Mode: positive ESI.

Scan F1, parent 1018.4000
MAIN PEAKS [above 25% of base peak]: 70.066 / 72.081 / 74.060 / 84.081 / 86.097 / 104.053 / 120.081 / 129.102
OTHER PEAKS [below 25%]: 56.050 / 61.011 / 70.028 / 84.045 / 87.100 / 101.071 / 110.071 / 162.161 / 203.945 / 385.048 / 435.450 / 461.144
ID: By mass alone: 162.161 C7H20N3O+, 129.102 C6H13N2O+, 120.081 C8H10N+, 110.071 C5H8N3+, 101.071 C4H9N2O+, 86.097 C5H12N+, 84.081 C5H10N+, 84.045 C4H6NO+, 74.060 C3H8NO+, 72.081 C4H10N+, 70.066 C4H8N+, 70.028 C3H4NO+, 56.050 C3H6N+. No confident formula. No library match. It comes off at 266 s.

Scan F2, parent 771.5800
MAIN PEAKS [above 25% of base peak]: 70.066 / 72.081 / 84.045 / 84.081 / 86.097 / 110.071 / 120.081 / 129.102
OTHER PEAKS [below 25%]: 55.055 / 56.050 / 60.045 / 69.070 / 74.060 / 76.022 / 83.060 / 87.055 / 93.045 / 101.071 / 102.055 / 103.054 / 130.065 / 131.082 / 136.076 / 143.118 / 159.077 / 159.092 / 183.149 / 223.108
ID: By mass alone: 159.092 C10H11N2+, 136.076 C8H10NO+, 131.082 C5H11N2O2+, 130.065 C9H8N+, 129.102 C6H13N2O+, 120.081 C8H10N+, 110.071 C5H8N3+, 102.055 C4H8NO2+, 87.055 C3H7N2O+, 86.097 C5H12N+, 84.081 C5H10N+, 84.045 C4H6NO+, 72.081 C4H10N+, 70.066 C4H8N+, 60.045 C2H6NO+, 56.050 C3H6N+, 55.055 C4H7+. No confident formula. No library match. It comes off at 307 s.

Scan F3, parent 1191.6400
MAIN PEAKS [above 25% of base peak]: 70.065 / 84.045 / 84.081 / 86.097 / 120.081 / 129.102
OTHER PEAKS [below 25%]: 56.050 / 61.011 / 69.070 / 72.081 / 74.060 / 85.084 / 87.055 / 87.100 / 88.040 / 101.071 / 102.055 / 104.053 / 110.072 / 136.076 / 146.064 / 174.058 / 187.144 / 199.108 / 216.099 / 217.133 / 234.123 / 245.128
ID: By mass alone: 136.076 C8H10NO+, 129.102 C6H13N2O+, 120.081 C8H10N+, 110.072 C5H8N3+, 102.055 C4H8NO2+, 101.071 C4H9N2O+, 87.055 C3H7N2O+, 86.097 C5H12N+, 84.081 C5H10N+, 84.045 C4H6NO+, 74.060 C3H8NO+, 72.081 C4H10N+, 70.065 C4H8N+, 69.070 C5H9+, 56.050 C3H6N+. No confident formula. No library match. It comes off at 274 s.

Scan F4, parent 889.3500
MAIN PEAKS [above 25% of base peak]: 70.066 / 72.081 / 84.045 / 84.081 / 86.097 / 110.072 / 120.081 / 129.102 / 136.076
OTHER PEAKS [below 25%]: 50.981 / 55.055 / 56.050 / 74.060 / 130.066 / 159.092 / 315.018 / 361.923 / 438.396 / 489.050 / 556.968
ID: By mass alone: 159.092 C10H11N2+, 136.076 C8H10NO+, 130.066 C9H8N+, 129.102 C6H13N2O+, 120.081 C8H10N+, 110.072 C5H8N3+, 86.097 C5H12N+, 84.081 C5H10N+, 84.045 C4H6NO+, 74.060 C3H8NO+, 72.081 C4H10N+, 70.066 C4H8N+, 56.050 C3H6N+. No confident formula. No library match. It comes off at 349 s.

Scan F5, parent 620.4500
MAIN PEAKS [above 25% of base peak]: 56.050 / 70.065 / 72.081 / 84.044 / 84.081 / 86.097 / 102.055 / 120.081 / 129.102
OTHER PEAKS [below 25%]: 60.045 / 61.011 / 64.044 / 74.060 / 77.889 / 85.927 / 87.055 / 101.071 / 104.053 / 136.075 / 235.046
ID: By mass alone: 129.102 C6H13N2O+, 120.081 C8H10N+, 102.055 C4H8NO2+, 101.071 C4H9N2O+, 87.055 C3H7N2O+, 86.097 C5H12N+, 84.081 C5H10N+, 84.044 C4H6NO+, 74.060 C3H8NO+, 72.081 C4H10N+, 70.065 C4H8N+, 60.045 C2H6NO+, 56.050 C3H6N+. No confident formula. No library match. It comes off at 272 s.

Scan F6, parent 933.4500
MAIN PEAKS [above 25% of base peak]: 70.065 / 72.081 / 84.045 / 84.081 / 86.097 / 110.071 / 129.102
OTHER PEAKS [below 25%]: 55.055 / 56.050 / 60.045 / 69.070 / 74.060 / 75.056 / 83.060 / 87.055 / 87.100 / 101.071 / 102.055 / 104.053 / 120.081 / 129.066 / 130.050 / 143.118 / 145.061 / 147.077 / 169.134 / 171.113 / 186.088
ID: By mass alone: 169.134 C9H17N2O+, 147.077 C5H11N2O3+, 145.061 C5H9N2O3+, 143.118 C7H15N2O+, 130.050 C5H8NO3+, 129.102 C6H13N2O+, 129.066 C5H9N2O2+, 110.071 C5H8N3+, 101.071 C4H9N2O+, 87.055 C3H7N2O+, 86.097 C5H12N+, 84.081 C5H10N+, 84.045 C4H6NO+, 83.060 C4H7N2+, 75.056 C2H7N2O+, 74.060 C3H8NO+, 72.081 C4H10N+, 70.065 C4H8N+, 60.045 C2H6NO+, 56.050 C3H6N+, 55.055 C4H7+. No confident formula. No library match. It comes off at 244 s.

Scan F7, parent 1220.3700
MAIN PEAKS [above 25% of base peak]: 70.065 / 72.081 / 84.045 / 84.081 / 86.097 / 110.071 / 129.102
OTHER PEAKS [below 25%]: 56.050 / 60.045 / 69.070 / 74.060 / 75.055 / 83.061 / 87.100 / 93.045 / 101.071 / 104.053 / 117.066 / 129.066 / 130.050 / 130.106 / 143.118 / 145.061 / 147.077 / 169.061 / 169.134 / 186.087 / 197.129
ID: By mass alone: 169.134 C9H17N2O+, 145.061 C5H9N2O3+, 143.118 C7H15N2O+, 129.102 C6H13N2O+, 129.066 C5H9N2O2+, 110.071 C5H8N3+, 101.071 C4H9N2O+, 86.097 C5H12N+, 84.081 C5H10N+, 84.045 C4H6NO+, 75.055 C2H7N2O+, 74.060 C3H8NO+, 72.081 C4H10N+, 70.065 C4H8N+, 60.045 C2H6NO+, 56.050 C3H6N+. No confident formula. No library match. It comes off at 233 s.

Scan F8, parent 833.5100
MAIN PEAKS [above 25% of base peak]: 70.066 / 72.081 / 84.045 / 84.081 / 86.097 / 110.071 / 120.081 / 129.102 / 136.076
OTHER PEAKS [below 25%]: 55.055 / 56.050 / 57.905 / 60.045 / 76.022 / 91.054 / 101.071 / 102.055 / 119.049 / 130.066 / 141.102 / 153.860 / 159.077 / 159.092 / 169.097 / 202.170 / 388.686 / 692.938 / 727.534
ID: By mass alone: 159.092 C10H11N2+, 130.066 C9H8N+, 129.102 C6H13N2O+, 120.081 C8H10N+, 110.071 C5H8N3+, 102.055 C4H8NO2+, 91.054 C7H7+, 86.097 C5H12N+, 84.081 C5H10N+, 84.045 C4H6NO+, 72.081 C4H10N+, 70.066 C4H8N+, 60.045 C2H6NO+, 56.050 C3H6N+. No confident formula. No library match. It comes off at 345 s.

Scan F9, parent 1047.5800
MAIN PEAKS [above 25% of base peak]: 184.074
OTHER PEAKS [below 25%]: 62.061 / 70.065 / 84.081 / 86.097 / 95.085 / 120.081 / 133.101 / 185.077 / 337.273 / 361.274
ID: By mass alone: 86.097 C5H12N+, 70.065 C4H8N+, 62.061 C2H8NO+. No confident formula. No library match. It comes off at 357 s.

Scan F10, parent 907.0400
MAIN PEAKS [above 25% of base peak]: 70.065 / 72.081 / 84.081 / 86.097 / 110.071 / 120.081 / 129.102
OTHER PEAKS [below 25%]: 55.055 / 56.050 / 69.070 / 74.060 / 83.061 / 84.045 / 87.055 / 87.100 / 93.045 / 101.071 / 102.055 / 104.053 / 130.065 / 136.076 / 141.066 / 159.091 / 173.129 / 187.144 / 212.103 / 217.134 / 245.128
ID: By mass alone: 159.091 C10H11N2+, 130.065 C9H8N+, 129.102 C6H13N2O+, 120.081 C8H10N+, 110.071 C5H8N3+, 102.055 C4H8NO2+, 86.097 C5H12N+, 84.081 C5H10N+, 84.045 C4H6NO+, 83.061 C4H7N2+, 74.060 C3H8NO+, 72.081 C4H10N+, 70.065 C4H8N+, 56.050 C3H6N+, 55.055 C4H7+. No confident formula. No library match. It comes off at 278 s.

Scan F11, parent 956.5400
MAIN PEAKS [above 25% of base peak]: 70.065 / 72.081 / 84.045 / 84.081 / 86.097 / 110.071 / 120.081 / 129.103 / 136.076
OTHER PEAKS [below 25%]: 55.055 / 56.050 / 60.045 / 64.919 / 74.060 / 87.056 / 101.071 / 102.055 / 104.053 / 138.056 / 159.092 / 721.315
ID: By mass alone: 159.092 C10H11N2+, 138.056 C7H8NO2+, 136.076 C8H10NO+, 129.103 C6H13N2O+, 120.081 C8H10N+, 110.071 C5H8N3+, 102.055 C4H8NO2+, 101.071 C4H9N2O+, 87.056 C3H7N2O+, 86.097 C5H12N+, 84.081 C5H10N+, 84.045 C4H6NO+, 74.060 C3H8NO+, 72.081 C4H10N+, 70.065 C4H8N+, 60.045 C2H6NO+, 56.050 C3H6N+, 55.055 C4H7+. No confident formula. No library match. It comes off at 339 s.

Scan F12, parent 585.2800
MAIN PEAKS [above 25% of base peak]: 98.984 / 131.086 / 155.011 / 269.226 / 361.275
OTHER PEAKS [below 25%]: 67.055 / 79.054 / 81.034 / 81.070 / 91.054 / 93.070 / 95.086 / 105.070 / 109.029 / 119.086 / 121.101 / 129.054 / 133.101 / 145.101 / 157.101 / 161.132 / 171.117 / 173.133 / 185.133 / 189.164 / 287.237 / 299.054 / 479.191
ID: Tentatively the lipid LPI 20:4 (C29H49O12P, [M+H-2H2O]+). It comes off at 354 s.
Annotated peaks: 67.055 = C5H7+; 79.054 = C6H7+; 81.034 = C5H5O+; 81.070 = C6H9+; 91.054 = C7H7+; 93.070 = C7H9+; 95.086 = C7H11+; 98.984 = H4O4P+; 105.070 = C8H9+; 109.029 = C6H5O2+; 119.086 = C9H11+; 121.101 = C9H13+; 129.054 = C6H9O3+; 131.086 = C10H11+; 133.101 = C10H13+; 145.101 = C11H13+; 155.011 = C3H8O5P+; 157.101 = C12H13+; 161.132 = C12H17+; 171.117 = C13H15+; 173.133 = C13H17+; 185.133 = C14H17+; 189.164 = C14H21+; 269.226 = C20H29+; 287.237 = C20H31O+; 299.054 = C9H16O9P+; 361.275 = C23H37O3+

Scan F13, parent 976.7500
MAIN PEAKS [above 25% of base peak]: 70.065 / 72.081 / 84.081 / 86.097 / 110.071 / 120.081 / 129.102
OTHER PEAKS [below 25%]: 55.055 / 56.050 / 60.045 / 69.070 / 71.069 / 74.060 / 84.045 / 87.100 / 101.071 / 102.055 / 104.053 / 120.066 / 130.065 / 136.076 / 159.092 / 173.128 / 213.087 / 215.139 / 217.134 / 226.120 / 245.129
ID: By mass alone: 159.092 C10H11N2+, 136.076 C8H10NO+, 130.065 C9H8N+, 129.102 C6H13N2O+, 120.081 C8H10N+, 120.066 C4H10NO3+, 110.071 C5H8N3+, 102.055 C4H8NO2+, 101.071 C4H9N2O+, 86.097 C5H12N+, 84.081 C5H10N+, 84.045 C4H6NO+, 74.060 C3H8NO+, 72.081 C4H10N+, 70.065 C4H8N+, 56.050 C3H6N+. No confident formula. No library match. It comes off at 276 s.

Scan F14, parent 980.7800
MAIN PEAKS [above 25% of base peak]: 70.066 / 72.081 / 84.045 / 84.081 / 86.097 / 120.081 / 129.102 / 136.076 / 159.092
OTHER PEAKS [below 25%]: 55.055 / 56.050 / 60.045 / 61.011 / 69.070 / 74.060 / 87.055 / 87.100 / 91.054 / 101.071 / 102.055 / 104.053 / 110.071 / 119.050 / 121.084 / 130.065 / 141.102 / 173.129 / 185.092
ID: By mass alone: 173.129 C8H17N2O2+, 159.092 C10H11N2+, 141.102 C7H13N2O+, 136.076 C8H10NO+, 130.065 C9H8N+, 129.102 C6H13N2O+, 120.081 C8H10N+, 110.071 C5H8N3+, 102.055 C4H8NO2+, 101.071 C4H9N2O+, 91.054 C7H7+, 87.055 C3H7N2O+, 86.097 C5H12N+, 84.081 C5H10N+, 84.045 C4H6NO+, 74.060 C3H8NO+, 72.081 C4H10N+, 70.066 C4H8N+, 69.070 C5H9+, 60.045 C2H6NO+, 56.050 C3H6N+, 55.055 C4H7+. No confident formula. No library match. It comes off at 308 s.

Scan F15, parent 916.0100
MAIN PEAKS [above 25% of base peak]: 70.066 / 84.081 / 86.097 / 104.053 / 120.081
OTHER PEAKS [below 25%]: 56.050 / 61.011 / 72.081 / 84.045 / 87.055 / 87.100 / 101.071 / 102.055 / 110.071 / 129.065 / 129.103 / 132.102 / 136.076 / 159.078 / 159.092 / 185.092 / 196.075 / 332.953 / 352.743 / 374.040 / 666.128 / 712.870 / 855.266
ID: By mass alone: 136.076 C8H10NO+, 129.103 C6H13N2O+, 120.081 C8H10N+, 110.071 C5H8N3+, 102.055 C4H8NO2+, 86.097 C5H12N+, 84.081 C5H10N+, 84.045 C4H6NO+, 72.081 C4H10N+, 70.066 C4H8N+, 56.050 C3H6N+. No confident formula. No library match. It comes off at 349 s.

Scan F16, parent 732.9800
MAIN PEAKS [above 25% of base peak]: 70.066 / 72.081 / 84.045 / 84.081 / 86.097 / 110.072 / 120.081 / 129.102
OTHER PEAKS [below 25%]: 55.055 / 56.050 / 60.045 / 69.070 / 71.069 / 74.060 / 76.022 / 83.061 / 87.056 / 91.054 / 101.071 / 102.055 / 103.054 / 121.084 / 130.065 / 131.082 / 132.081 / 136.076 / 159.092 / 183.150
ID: By mass alone: 159.092 C10H11N2+, 136.076 C8H10NO+, 131.082 C5H11N2O2+, 130.065 C9H8N+, 129.102 C6H13N2O+, 120.081 C8H10N+, 110.072 C5H8N3+, 102.055 C4H8NO2+, 101.071 C4H9N2O+, 87.056 C3H7N2O+, 86.097 C5H12N+, 84.081 C5H10N+, 84.045 C4H6NO+, 72.081 C4H10N+, 70.066 C4H8N+, 69.070 C5H9+, 60.045 C2H6NO+, 56.050 C3H6N+. No confident formula. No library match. It comes off at 298 s.

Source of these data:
Source: Mus musculus
MS platform: Q Exactive
Preparation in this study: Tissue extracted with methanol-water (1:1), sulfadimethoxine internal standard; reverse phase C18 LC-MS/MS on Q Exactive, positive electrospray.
Extract: methanol-water (1:1)
Method: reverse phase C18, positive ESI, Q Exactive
Project: ABX 3D Mouse Plates 1-16
